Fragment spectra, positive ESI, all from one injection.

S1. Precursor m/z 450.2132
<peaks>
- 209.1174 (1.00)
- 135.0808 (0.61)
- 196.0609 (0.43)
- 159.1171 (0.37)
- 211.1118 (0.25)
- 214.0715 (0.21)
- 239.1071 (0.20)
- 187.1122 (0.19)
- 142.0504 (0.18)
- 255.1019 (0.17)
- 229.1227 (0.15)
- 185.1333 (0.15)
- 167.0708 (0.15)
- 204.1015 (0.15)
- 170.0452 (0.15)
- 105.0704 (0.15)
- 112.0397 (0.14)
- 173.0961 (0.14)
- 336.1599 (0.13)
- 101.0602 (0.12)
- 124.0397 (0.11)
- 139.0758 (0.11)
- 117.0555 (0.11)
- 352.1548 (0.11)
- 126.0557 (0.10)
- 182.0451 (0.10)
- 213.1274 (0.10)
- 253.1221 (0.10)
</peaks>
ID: Small ions: 159.1171 C12H15+, 142.0504 C6H8NO3+, 135.0808 C9H11O+, 126.0557 C6H8NO2+, 124.0397 C6H6NO2+, 117.0555 C5H9O3+, 112.0397 C5H6NO2+, 105.0704 C8H9+, 101.0602 C5H9O2+. Formula candidates: C23H32NO8+, score 0.30. Elutes at 354 s.

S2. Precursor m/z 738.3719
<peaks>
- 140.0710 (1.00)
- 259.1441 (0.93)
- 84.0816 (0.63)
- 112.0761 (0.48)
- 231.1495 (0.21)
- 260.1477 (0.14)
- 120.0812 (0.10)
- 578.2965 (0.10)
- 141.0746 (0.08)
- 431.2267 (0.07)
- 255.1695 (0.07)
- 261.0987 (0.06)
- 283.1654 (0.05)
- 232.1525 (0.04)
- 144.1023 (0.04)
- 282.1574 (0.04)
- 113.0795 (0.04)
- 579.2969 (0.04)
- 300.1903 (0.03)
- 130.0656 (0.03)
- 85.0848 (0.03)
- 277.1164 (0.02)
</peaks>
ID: Small ions: 140.0710 C7H10NO2+, 120.0812 C8H10N+, 112.0761 C6H10NO+, 84.0816 C5H10N+. Commonly read as 84.0816 (lysine or pipecolate immonium), though other structures fit. Elutes at 353 s.

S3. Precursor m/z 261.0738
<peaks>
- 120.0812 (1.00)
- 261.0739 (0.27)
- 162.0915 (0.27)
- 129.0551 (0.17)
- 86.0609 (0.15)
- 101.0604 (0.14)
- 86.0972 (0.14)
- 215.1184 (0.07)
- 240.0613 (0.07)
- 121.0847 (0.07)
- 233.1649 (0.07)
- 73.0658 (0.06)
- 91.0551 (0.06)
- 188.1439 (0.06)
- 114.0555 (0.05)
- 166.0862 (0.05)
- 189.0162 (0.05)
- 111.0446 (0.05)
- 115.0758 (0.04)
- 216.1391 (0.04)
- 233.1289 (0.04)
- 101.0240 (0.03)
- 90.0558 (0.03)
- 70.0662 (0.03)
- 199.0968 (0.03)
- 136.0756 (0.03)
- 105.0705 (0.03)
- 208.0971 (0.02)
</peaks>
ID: Small ions: 129.0551 C6H9O3+, 114.0555 C5H8NO2+, 101.0604 C5H9O2+, 91.0551 C7H7+, 86.0972 C5H12N+, 86.0609 C4H8NO+, 73.0658 C4H9O+. Elutes at 350 s.

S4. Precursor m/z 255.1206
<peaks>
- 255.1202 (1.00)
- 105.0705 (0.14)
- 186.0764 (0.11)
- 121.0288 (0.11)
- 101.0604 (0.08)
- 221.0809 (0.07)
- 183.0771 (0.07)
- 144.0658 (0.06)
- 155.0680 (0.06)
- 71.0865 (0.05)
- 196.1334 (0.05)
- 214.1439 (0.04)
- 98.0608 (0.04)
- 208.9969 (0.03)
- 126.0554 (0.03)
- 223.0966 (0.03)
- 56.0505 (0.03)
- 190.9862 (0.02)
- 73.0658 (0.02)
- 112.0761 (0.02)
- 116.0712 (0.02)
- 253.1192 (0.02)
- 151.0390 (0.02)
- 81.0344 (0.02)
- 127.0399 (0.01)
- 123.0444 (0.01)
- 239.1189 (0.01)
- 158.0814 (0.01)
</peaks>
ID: Tentative composition C11H20NaO5+. This ion alone may not settle the call. Elutes at 352 s.

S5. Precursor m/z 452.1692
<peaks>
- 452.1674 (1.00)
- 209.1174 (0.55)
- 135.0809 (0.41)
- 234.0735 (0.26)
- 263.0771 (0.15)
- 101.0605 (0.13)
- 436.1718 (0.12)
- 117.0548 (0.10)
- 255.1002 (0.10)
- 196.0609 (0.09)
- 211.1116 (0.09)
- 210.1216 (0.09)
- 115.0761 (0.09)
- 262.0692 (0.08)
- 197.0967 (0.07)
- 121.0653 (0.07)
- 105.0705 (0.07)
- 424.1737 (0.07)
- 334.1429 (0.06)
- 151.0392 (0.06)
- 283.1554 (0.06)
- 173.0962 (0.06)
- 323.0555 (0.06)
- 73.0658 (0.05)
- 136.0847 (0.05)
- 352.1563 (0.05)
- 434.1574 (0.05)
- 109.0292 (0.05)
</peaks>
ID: Small ions: 135.0809 C9H11O+, 121.0653 C8H9O+, 117.0548 C5H9O3+, 115.0761 C6H11O2+, 109.0292 C6H5O2+, 105.0705 C8H9+, 101.0605 C5H9O2+. Formula candidates: C17H30N3O9S+, score 0.32. Elutes at 355 s.

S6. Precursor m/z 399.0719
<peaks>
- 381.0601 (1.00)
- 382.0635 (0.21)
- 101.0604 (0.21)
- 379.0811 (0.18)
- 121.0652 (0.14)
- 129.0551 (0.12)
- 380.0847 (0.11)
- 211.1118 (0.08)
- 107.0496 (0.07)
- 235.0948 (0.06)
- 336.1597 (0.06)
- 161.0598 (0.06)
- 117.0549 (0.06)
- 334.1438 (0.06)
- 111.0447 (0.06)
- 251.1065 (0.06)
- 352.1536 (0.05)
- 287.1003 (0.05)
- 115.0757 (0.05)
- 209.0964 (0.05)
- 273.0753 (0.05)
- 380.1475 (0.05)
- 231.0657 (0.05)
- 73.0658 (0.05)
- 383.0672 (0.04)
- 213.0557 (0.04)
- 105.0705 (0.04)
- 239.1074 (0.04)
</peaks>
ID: Small ions: 129.0551 C6H9O3+, 121.0652 C8H9O+, 117.0549 C5H9O3+, 111.0447 C6H7O2+, 107.0496 C7H7O+, 101.0604 C5H9O2+. Elutes at 354 s.

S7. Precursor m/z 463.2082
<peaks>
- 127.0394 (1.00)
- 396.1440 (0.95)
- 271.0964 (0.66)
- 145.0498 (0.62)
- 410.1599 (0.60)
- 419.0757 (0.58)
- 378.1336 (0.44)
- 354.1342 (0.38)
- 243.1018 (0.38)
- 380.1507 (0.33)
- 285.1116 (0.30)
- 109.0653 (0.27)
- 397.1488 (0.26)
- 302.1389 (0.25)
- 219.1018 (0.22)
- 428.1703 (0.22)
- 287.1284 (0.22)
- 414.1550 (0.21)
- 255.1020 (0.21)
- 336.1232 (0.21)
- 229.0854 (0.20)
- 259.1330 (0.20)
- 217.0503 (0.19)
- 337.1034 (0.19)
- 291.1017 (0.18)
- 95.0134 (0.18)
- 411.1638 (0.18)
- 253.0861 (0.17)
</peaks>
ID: Tentative composition C23H31N2O8+. This ion alone may not settle the call. Elutes at 355 s.
Assigned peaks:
  428.1703: C23H26NO7+ (H2O + NH3 lost)
  414.1550: C22H24NO7+ (CH7NO lost)
  410.1599: C23H24NO6+ (2 H2O + NH3 lost)
  396.1440: C22H22NO6+ (CH9NO2 lost)
  380.1507: C22H22NO5+ (CH9NO3 lost)
  378.1336: C22H20NO5+ (CH11NO3 lost)
  354.1342: C20H20NO5+
  337.1034: C15H17N2O7+
  336.1232: C20H18NO4+
  302.1389: C17H20NO4+
  287.1284: C17H19O4+
  271.0964: C16H15O4+
  259.1330: C16H19O3+
  255.1020: C16H15O3+
  253.0861: C16H13O3+
  243.1018: C15H15O3+
  219.1018: C13H15O3+
  217.0503: C12H9O4+
  145.0498: C6H9O4+
  127.0394: C6H7O3+
  109.0653: C7H9O+
  95.0134: C5H3O2+

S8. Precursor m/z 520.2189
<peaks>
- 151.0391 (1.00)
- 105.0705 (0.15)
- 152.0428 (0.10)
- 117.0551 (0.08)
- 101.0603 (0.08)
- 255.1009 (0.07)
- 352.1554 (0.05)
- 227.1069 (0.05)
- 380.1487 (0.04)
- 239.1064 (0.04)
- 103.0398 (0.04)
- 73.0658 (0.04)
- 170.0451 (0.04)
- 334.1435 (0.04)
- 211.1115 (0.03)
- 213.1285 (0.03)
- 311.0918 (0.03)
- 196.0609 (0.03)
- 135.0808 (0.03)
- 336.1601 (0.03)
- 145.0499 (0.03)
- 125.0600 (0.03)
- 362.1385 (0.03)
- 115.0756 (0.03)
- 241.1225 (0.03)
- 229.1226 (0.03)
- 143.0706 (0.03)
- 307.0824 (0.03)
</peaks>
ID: Small ions: 117.0551 C5H9O3+, 105.0705 C8H9+, 101.0603 C5H9O2+. Elutes at 351 s.

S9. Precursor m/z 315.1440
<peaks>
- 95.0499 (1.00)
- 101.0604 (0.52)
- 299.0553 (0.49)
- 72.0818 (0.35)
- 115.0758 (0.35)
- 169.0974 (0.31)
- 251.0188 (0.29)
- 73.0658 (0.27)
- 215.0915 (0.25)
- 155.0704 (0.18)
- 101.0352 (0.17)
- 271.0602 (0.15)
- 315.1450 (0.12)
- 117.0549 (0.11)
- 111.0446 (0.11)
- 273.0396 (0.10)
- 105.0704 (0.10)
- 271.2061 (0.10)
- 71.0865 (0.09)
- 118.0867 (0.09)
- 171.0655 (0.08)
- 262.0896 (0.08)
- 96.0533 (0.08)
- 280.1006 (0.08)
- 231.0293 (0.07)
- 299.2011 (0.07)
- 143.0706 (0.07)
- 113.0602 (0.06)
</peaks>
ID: Small ions: 143.0706 C7H11O3+, 118.0867 C5H12NO2+, 117.0549 C5H9O3+, 115.0758 C6H11O2+, 113.0602 C6H9O2+, 111.0446 C6H7O2+, 105.0704 C8H9+, 101.0604 C5H9O2+, 101.0352 C3H5N2O2+, 95.0499 C6H7O+. Elutes at 351 s.

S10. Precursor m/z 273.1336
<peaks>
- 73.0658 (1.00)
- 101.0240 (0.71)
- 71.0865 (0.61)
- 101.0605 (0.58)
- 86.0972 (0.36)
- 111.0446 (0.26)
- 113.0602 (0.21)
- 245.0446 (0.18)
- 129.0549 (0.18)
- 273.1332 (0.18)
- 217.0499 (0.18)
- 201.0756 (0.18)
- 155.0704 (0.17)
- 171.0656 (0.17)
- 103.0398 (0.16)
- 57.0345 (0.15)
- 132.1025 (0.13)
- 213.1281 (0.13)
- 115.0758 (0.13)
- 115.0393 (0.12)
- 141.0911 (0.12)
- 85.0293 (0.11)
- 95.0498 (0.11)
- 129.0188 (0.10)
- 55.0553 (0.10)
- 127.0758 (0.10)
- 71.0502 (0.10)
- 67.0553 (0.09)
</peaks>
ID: Precursor loses C5H8O4 to 141.0911. Small ions: 132.1025 C6H14NO2+, 129.0549 C6H9O3+, 129.0188 C5H5O4+, 127.0758 C7H11O2+, 115.0758 C6H11O2+, 115.0393 C5H7O3+, 113.0602 C6H9O2+, 111.0446 C6H7O2+, 103.0398 C4H7O3+, 101.0605 C5H9O2+, 101.0240 C4H5O3+, 95.0498 C6H7O+, 86.0972 C5H12N+, 85.0293 C4H5O2+. Commonly read as 86.0972 (leucine or isoleucine immonium), though other structures fit. Elutes at 354 s.

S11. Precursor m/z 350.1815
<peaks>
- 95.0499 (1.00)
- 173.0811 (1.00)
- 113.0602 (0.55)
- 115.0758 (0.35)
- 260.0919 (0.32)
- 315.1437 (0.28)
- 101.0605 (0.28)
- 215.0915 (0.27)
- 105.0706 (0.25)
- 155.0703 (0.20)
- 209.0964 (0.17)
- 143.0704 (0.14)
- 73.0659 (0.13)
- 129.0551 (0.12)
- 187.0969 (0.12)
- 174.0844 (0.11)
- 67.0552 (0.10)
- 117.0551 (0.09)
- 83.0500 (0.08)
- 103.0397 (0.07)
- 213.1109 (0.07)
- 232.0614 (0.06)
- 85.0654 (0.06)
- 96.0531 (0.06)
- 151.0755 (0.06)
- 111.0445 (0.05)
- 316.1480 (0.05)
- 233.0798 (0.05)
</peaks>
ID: Tentative composition C15H28NO8+. A better scan would help confirm this. Elutes at 352 s.
Assigned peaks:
  315.1437: C15H23O7+ (H2O + NH3 lost)
  215.0915: C10H15O5+
  187.0969: C9H15O4+
  173.0811: C8H13O4+
  155.0703: C8H11O3+
  151.0755: C9H11O2+
  143.0704: C7H11O3+
  129.0551: C6H9O3+
  117.0551: C5H9O3+
  115.0758: C6H11O2+
  113.0602: C6H9O2+
  111.0445: C6H7O2+
  105.0706: C8H9+
  103.0397: C4H7O3+
  101.0605: C5H9O2+
  95.0499: C6H7O+
  85.0654: C5H9O+
  83.0500: C5H7O+
  73.0659: C4H9O+
  67.0552: C5H7+

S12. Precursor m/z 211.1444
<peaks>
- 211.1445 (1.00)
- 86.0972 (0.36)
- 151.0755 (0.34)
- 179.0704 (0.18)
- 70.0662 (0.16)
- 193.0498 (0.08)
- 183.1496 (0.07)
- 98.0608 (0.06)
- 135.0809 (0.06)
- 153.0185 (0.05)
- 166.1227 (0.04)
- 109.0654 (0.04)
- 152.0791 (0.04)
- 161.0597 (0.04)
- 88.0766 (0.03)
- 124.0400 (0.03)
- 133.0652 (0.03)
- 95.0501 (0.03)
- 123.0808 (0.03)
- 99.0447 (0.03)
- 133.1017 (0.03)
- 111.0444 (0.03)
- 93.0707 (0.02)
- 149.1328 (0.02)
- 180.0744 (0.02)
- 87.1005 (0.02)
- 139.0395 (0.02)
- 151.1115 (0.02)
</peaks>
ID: Ion C11H19N2O2+, likely [M+H]+ of C11H18N2O2; structure open. Elutes at 350 s.
Assigned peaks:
  211.1445: C11H19N2O2+ precursor
  183.1496: C10H19N2O+ (CO lost)
  166.1227: C10H16NO+ (CH3NO lost)
  151.1115: C10H15O+ (CH4N2O lost)
  151.0755: C9H11O2+ (C2H8N2 lost)
  135.0809: C9H11O+ (C2H8N2O lost)
  133.1017: C10H13+ (CH6N2O2 lost)
  133.0652: C9H9O+ (C2H10N2O lost)
  124.0400: C6H6NO2+ (C5H13N lost)
  123.0808: C8H11O+ (C3H8N2O lost)
  111.0444: C6H7O2+
  109.0654: C7H9O+
  99.0447: C5H7O2+
  98.0608: C5H8NO+
  95.0501: C6H7O+
  93.0707: C7H9+
  88.0766: C4H10NO+
  86.0972: C5H12N+
  70.0662: C4H8N+

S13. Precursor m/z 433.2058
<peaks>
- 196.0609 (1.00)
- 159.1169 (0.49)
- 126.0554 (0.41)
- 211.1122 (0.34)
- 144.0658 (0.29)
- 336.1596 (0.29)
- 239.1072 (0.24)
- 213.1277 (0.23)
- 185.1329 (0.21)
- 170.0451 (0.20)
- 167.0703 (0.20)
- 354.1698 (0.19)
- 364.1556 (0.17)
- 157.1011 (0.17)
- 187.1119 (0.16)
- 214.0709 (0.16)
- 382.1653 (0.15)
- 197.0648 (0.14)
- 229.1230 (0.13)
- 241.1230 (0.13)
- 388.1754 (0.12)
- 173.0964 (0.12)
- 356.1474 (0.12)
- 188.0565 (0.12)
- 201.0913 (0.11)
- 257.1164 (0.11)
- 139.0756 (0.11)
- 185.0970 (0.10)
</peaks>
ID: Likely calcium adduct ion: CaC15H36N3O7Na+. Elutes at 354 s.

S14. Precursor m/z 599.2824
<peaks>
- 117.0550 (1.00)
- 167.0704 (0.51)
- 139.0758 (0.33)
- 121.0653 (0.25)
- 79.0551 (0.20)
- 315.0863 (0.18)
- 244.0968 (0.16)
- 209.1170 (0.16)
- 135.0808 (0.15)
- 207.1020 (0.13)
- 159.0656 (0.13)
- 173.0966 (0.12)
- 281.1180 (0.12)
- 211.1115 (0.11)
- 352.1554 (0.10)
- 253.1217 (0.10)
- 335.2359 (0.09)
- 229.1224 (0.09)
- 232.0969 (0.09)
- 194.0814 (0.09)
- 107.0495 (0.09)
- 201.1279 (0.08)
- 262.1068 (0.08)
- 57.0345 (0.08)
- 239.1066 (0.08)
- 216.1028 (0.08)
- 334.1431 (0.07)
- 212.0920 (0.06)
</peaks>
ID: Small ions: 135.0808 C9H11O+, 121.0653 C8H9O+, 117.0550 C5H9O3+, 107.0495 C7H7O+, 79.0551 C6H7+. Elutes at 356 s.

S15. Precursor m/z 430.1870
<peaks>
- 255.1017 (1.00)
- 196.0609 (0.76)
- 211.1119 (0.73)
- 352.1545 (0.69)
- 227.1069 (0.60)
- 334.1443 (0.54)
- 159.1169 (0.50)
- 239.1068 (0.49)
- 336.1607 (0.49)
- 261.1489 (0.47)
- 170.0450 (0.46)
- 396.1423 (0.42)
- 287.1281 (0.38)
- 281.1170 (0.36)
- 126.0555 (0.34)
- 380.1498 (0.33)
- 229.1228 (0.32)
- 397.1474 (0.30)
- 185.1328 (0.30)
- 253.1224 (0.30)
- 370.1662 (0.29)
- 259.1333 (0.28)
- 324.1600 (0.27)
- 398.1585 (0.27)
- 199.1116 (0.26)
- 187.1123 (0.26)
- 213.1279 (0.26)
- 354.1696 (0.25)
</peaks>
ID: Likely calcium adduct ion: CaC16H37NO7Cl+. Elutes at 355 s.

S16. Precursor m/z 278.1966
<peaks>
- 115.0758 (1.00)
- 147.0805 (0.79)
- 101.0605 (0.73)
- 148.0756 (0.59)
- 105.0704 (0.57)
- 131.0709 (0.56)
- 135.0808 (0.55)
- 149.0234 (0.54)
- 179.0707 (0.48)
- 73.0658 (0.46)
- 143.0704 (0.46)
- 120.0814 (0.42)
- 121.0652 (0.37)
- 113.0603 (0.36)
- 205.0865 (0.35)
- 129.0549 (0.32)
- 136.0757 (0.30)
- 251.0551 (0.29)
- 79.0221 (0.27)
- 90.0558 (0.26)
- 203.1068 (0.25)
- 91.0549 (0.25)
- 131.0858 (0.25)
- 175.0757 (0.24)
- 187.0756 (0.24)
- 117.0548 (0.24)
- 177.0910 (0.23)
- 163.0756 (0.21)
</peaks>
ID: Small ions: 131.0709 C6H11O3+, 117.0548 C5H9O3+, 115.0758 C6H11O2+, 101.0605 C5H9O2+, 90.0558 C3H8NO2+. Formula candidates: C13H28NO5+, score 0.40. Elutes at 353 s.

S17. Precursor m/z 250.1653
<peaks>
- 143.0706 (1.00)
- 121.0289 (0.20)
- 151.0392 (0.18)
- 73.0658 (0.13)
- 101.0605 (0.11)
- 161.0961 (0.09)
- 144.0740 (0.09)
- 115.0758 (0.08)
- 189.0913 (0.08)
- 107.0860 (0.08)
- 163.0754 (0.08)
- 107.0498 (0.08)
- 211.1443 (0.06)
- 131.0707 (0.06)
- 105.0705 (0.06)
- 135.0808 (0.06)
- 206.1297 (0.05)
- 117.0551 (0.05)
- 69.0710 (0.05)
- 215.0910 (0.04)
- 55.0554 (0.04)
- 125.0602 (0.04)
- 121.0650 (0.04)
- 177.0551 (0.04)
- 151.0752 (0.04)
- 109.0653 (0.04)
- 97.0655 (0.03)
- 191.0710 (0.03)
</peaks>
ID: Tentative composition C11H24NO5+. Much of the strong signal is not assigned to this ion. Elutes at 354 s.

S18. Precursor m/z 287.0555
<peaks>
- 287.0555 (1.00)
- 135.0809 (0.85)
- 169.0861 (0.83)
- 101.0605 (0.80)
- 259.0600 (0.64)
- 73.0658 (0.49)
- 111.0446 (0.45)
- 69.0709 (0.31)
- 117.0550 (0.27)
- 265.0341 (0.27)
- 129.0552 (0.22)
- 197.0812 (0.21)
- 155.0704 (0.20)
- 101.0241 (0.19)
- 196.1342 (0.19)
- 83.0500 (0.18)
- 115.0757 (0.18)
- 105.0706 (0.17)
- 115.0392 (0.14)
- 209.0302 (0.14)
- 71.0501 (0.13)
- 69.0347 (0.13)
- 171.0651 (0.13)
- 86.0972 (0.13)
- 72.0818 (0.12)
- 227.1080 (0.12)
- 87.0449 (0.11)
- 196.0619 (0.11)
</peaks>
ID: Small ions: 129.0552 C6H9O3+, 117.0550 C5H9O3+, 115.0392 C5H7O3+, 101.0605 C5H9O2+, 101.0241 C4H5O3+, 87.0449 C4H7O2+, 86.0972 C5H12N+, 83.0500 C5H7O+. Commonly read as 86.0972 (leucine or isoleucine immonium), though other structures fit. Elutes at 350 s.

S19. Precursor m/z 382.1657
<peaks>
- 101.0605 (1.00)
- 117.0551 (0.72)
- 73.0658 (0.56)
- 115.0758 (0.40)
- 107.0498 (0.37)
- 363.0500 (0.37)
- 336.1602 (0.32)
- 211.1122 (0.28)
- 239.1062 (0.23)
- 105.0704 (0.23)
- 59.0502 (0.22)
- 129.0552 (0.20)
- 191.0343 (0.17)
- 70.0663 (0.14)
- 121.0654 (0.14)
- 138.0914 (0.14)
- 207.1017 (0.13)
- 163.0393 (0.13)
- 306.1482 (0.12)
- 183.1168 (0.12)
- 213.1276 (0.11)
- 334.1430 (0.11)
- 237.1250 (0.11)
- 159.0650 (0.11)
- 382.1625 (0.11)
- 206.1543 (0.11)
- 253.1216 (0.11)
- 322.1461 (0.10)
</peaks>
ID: Precursor loses C2H4O2 to 322.1461. Small ions: 129.0552 C6H9O3+, 121.0654 C8H9O+, 117.0551 C5H9O3+, 115.0758 C6H11O2+, 107.0498 C7H7O+, 105.0704 C8H9+, 101.0605 C5H9O2+. Elutes at 354 s.

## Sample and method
Organism: Fusarium fujikuroi
Acquired on: Q Exactive
Material: culture extract
Treatment: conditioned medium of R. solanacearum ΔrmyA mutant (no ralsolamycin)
Medium: low-nitrogen ICI medium (6 mM NH4NO3)
Title: Fusarium
